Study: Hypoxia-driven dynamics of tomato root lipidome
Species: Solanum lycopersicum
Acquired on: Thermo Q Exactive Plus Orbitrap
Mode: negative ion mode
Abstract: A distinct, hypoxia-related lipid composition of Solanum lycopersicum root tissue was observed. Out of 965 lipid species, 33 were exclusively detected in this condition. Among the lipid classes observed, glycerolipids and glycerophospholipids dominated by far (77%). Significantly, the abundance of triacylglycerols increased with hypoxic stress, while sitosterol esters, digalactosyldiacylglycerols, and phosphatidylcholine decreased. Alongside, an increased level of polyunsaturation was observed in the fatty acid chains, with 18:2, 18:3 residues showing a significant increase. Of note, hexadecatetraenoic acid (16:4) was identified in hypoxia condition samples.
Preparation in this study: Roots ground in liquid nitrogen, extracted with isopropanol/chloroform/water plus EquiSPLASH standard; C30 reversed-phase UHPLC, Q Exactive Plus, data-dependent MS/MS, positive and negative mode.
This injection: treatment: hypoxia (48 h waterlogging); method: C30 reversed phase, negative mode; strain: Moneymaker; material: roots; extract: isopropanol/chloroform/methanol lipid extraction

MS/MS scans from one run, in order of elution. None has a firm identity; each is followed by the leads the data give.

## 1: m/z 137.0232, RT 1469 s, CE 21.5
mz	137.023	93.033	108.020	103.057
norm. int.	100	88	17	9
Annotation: Reads as inorganic or metal-containing ion. This scan alone may not settle the call.

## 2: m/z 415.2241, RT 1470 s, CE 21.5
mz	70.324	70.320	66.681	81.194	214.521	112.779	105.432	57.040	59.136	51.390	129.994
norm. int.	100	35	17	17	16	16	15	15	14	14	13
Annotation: Ion formula probably C23H31N2O5-. Another ion of the same compound would help confirm this. Some main peaks are unassigned, so the spectrum may be mixed.

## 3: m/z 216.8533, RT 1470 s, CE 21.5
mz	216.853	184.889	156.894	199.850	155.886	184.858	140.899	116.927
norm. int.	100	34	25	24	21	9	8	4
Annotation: Reads as inorganic or metal-containing ion. The spectrum may be mixed.

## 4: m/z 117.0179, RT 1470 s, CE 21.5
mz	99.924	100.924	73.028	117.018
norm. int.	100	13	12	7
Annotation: Reads as inorganic or metal-containing ion. The spectrum may be mixed.

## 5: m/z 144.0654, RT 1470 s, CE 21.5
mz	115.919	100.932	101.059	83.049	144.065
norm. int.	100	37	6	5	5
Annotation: Reads as inorganic or metal-containing ion.

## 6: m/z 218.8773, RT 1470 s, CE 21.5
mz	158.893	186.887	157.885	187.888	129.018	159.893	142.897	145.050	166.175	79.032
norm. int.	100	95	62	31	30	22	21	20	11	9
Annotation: Reads as inorganic or metal-containing ion.

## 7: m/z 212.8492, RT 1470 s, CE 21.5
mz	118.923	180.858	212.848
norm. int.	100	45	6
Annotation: Reads as inorganic or metal-containing ion. The spectrum may be mixed.

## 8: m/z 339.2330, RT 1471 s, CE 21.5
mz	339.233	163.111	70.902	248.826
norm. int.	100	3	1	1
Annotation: Ion formula probably C23H31O2-.

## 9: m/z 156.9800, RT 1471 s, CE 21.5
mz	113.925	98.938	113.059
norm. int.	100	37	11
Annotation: Reads as inorganic or metal-containing ion.

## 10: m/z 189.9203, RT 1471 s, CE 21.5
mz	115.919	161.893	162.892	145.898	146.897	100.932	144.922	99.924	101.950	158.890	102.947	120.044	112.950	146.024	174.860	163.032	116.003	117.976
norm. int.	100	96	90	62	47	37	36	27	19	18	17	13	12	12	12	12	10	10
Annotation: Reads as inorganic or metal-containing ion.

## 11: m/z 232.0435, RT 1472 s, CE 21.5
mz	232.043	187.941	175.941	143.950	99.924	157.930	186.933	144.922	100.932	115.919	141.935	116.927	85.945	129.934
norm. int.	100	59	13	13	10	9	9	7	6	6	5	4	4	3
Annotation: Reads as inorganic or metal-containing ion. The spectrum may be mixed.

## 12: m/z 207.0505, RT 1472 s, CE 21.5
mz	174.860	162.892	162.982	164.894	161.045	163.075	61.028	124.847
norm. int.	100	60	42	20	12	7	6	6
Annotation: Reads as inorganic or metal-containing ion. The spectrum may be mixed.

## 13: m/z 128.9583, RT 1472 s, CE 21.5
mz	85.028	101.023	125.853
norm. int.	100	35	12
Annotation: Reads as inorganic or metal-containing ion. This scan alone may not settle the call. The spectrum may be mixed.

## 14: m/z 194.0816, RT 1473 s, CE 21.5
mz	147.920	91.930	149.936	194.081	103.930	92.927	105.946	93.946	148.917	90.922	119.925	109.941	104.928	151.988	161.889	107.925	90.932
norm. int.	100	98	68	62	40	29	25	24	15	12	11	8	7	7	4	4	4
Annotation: Reads as inorganic or metal-containing ion. The spectrum may be mixed.

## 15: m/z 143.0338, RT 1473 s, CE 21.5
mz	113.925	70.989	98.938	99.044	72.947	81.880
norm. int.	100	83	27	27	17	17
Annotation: Reads as inorganic or metal-containing ion. This scan alone may not settle the call. The spectrum may be mixed.

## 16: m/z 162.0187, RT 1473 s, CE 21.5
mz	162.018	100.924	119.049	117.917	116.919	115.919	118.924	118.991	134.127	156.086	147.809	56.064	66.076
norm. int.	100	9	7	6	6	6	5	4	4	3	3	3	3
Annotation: Reads as inorganic or metal-containing ion.
